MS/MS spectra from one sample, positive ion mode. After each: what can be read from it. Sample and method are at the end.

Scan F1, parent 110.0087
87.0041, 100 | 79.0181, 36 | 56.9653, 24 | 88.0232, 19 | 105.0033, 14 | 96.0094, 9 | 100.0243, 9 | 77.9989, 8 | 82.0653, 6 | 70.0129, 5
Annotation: Probably not a sample metabolite as such: magnesium adduct ion, MgC3H4NO2+. Estimated probability 0.94. RT 49 s.

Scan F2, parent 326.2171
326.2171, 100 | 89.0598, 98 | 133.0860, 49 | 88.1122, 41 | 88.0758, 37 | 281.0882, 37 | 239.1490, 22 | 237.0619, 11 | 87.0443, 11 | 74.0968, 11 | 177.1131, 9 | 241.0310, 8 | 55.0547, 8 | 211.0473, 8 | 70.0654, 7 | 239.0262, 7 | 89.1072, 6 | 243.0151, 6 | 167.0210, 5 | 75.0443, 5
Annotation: Tentative composition C14H32NO7+. Another ion of the same compound would help confirm this. Estimated probability 0.86. RT 56 s.
Peak assignments: m/z 55.0547 C4H7+; m/z 70.0654 C4H8N+; m/z 74.0968 C4H12N+; m/z 75.0443 C3H7O2+; m/z 87.0443 C4H7O2+; m/z 88.0758 C4H10NO+; m/z 88.1122 C5H14N+; m/z 89.0598 C4H9O2+; m/z 239.1490 C10H23O6+ (loss of C4H9NO); m/z 326.2171 precursor

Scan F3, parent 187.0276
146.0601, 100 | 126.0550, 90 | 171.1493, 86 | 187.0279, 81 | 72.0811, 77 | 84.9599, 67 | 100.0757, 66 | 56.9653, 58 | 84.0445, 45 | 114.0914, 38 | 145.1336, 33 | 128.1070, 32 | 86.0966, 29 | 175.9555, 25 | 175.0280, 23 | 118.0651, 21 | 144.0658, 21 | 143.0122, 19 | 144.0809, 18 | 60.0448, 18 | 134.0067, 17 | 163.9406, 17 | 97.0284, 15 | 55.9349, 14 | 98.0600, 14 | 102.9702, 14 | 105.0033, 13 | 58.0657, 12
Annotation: By mass alone: 126.0550 C6H8NO2+, 98.0600 C5H8NO+, 97.0284 C5H5O2+, 84.0445 C4H6NO+, 60.0448 C2H6NO+. No confident formula. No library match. RT 43 s.

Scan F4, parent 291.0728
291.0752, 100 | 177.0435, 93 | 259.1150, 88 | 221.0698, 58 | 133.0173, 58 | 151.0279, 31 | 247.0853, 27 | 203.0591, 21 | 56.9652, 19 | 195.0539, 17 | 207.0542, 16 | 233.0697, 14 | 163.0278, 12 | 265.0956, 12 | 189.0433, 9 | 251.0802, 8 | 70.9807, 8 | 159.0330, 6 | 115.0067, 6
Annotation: Probably not a sample metabolite as such: calcium adduct ion, CaC8H20O7Na+. Estimated probability 0.53. RT 52 s.

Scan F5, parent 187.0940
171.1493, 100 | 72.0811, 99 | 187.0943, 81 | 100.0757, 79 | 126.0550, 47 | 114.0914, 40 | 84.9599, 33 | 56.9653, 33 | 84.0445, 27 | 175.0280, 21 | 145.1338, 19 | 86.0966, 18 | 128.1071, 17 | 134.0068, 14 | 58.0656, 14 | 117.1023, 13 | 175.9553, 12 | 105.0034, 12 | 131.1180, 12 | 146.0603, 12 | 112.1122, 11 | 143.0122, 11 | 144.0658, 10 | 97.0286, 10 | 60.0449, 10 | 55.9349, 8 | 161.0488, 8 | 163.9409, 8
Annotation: By mass alone: 144.0658 C6H10NO3+, 126.0550 C6H8NO2+, 117.1023 C5H13N2O+, 114.0914 C6H12NO+, 58.0656 C3H8N+. No confident formula. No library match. RT 41 s.

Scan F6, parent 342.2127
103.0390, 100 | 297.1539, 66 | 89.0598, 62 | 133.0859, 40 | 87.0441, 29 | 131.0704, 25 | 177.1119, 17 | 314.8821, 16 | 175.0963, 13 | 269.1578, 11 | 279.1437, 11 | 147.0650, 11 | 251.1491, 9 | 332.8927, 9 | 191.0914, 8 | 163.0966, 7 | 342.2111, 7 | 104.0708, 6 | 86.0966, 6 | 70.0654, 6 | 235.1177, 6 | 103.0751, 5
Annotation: Tentatively CCOC(=O)COCCOCCOCCOCCOCCO or a related isomer (C14H28O8, [M+NH4]+). Estimated probability 0.51. RT 53 s.
Peak assignments: m/z 87.0441 C4H7O2+; m/z 89.0598 C4H9O2+; m/z 103.0390 C4H7O3+; m/z 103.0751 C5H11O2+; m/z 131.0704 C6H11O3+; m/z 147.0650 C6H11O4+ (loss of C8H21NO4); m/z 163.0966 C7H15O4+ (loss of C7H17NO4); m/z 175.0963 C8H15O4+ (loss of C6H17NO4); m/z 177.1119 C8H17O4+ (loss of C6H15NO4); m/z 251.1491 C11H23O6+ (loss of C3H9NO2); m/z 279.1437 C12H23O7+ (loss of C2H9NO); m/z 297.1539 C12H25O8+ (loss of C2H7N); m/z 342.2111 precursor
Structure candidates for C14H28O8 [M+NH4]+, most likely first: CCOC(=O)COCCOCCOCCOCCOCCO (0.42); other (0.58)

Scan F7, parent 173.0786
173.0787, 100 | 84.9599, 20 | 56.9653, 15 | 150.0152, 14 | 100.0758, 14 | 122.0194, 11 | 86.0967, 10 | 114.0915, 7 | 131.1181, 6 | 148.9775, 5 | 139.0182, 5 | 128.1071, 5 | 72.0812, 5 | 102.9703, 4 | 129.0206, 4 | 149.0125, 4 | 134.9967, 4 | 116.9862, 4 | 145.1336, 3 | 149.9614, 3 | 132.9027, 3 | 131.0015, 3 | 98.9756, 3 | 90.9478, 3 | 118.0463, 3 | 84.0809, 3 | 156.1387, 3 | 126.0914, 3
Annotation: By mass alone: 100.0758 C5H10NO+. No confident formula. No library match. RT 47 s.

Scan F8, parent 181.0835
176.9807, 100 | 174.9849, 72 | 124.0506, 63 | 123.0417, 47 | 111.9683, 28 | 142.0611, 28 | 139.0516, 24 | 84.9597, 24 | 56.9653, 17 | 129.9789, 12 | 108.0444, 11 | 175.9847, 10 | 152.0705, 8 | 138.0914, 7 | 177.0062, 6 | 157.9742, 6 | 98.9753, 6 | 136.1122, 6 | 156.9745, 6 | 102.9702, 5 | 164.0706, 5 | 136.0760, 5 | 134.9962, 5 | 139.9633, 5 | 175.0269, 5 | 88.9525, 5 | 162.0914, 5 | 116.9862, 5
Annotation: Tentative composition C8H14NaO3+. Another ion of the same compound would help confirm this. RT 52 s.

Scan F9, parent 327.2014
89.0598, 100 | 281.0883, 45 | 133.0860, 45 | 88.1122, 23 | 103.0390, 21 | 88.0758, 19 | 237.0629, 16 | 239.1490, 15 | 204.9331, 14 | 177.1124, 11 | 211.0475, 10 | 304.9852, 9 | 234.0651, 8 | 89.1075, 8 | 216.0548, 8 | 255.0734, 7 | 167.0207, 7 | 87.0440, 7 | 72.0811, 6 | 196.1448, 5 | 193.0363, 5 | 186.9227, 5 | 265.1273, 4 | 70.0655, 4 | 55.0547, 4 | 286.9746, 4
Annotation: [M+H]+ of C14H30O8, probably heptaethylene glycol, OCCOCCOCCOCCOCCOCCOCCO. Likely class: Organooxygen compounds. Estimated probability 0.90. RT 45 s.
Peak assignments: m/z 55.0547 C4H7+; m/z 87.0440 C4H7O2+; m/z 89.0598 C4H9O2+ (*CCOCCO); m/z 103.0390 C4H7O3+; m/z 177.1124 C8H17O4+ (*CCOCCOCCOCCO); m/z 239.1490 C10H23O6+ (*OCCOCCOCCOCCOCCO); m/z 265.1273 C11H21O7+ (loss of C3H10O)
Structure candidates for C14H30O8 [M+H]+, most likely first: heptaethylene glycol, OCCOCCOCCOCCOCCOCCOCCO (0.90); other (0.10)

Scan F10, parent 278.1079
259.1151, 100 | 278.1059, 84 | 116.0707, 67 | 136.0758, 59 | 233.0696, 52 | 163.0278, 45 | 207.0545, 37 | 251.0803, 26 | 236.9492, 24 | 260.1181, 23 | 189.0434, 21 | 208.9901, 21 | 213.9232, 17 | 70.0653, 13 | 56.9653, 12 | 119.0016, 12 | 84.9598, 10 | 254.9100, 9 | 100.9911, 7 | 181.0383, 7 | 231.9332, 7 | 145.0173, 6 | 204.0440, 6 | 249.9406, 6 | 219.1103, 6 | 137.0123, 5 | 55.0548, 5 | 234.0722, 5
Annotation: By mass alone: 70.0653 C4H8N+, 55.0548 C4H7+. No confident formula. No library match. RT 45 s.

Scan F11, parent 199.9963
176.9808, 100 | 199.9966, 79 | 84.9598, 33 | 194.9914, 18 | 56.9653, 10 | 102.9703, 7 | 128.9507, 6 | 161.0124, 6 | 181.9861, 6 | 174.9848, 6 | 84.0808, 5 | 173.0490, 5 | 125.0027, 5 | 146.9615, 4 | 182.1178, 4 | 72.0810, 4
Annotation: Reads as inorganic or metal-containing ion. Estimated probability 0.80. RT 41 s.

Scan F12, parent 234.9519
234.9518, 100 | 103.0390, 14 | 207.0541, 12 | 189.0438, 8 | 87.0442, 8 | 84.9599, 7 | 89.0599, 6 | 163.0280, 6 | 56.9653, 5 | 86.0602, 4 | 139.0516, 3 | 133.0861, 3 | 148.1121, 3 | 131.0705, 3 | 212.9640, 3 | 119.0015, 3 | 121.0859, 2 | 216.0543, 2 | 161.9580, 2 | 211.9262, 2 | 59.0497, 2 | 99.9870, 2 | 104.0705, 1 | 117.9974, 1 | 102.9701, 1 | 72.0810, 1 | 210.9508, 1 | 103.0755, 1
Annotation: No confident formula. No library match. RT 46 s.

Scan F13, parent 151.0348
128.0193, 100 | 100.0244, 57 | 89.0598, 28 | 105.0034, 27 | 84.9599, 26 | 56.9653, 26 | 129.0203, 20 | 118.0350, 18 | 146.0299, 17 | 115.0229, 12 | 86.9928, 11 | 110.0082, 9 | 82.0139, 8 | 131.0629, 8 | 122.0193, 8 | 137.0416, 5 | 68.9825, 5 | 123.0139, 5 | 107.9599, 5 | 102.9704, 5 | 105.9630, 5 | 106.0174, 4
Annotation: Probably not a sample metabolite as such: magnesium adduct ion, MgC5H7N2O2+. Estimated probability 0.79. RT 41 s.

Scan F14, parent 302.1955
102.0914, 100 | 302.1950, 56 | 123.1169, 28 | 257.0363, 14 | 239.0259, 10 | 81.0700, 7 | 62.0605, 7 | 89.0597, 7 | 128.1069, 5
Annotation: Tentatively CC1(C)CC(OC(=O)CCC(=O)O)CC(C)(C)N1CCO (C15H27NO5, [M+H]+). Estimated probability 0.62. RT 45 s.
Peak assignments: m/z 62.0605 C2H8NO+; m/z 81.0700 C6H9+; m/z 89.0597 C4H9O2+; m/z 102.0914 C5H12NO+; m/z 123.1169 C9H15+ (loss of C6H13NO5); m/z 128.1069 C7H14NO+ (loss of C8H14O4); m/z 302.1950 precursor
Structure candidates for C15H27NO5 [M+H]+, most likely first: CC1(C)CC(OC(=O)CCC(=O)O)CC(C)(C)N1CCO (0.62); CC1(C)CC(O)CC(C)(C)N1CCOC(=O)CCC(=O)O (0.05); CCON1C(C)(C)CC(OC(=O)CCC(=O)O)CC1(C)C (0.04); CC(O)N1C(C)(C)CC(OC(=O)CCC(=O)O)CC1(C)C (0.03); other (0.26)

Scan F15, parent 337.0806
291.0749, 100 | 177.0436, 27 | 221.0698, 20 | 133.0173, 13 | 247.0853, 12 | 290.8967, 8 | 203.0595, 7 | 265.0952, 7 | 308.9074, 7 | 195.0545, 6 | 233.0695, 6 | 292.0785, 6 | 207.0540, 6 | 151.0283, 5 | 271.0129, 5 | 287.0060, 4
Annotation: Reads as metal adduct ion. Estimated probability 0.57. RT 46 s.

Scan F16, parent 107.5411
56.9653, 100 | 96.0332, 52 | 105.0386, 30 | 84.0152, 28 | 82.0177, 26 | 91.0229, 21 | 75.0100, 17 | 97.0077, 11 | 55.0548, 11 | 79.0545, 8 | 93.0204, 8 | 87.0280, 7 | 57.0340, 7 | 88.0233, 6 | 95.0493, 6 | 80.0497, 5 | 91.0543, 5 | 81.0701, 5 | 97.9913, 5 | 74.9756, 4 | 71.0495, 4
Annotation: No confident formula. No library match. RT 42 s.

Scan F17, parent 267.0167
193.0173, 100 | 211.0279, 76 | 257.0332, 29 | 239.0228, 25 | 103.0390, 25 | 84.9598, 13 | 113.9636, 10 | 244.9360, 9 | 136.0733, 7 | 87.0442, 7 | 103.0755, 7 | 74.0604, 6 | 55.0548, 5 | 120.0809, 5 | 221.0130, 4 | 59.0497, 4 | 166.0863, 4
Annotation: Reads as metal adduct ion. Estimated probability 0.89. RT 52 s.

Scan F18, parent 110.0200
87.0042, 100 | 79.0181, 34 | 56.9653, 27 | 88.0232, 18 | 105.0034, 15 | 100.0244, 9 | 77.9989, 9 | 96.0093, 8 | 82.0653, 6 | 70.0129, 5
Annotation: Probably not a sample metabolite as such: magnesium adduct ion, MgC2H4N3O+. A better scan would help confirm this. Estimated probability 0.89. RT 42 s.

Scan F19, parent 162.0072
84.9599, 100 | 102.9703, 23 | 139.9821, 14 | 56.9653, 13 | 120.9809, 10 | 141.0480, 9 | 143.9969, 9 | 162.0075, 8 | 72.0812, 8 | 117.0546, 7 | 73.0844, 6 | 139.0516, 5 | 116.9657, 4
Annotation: Reads as metal adduct ion. Estimated probability 0.64. RT 48 s.

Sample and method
Organism: Homo sapiens
Acquired on: Q Exactive
Study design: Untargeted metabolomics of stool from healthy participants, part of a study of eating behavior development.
Method: C18 RP-UHPLC, Q Exactive, positive mode
Material: stool
Clinical group: healthy
Extract: ethanol-water (9:1)
Dataset: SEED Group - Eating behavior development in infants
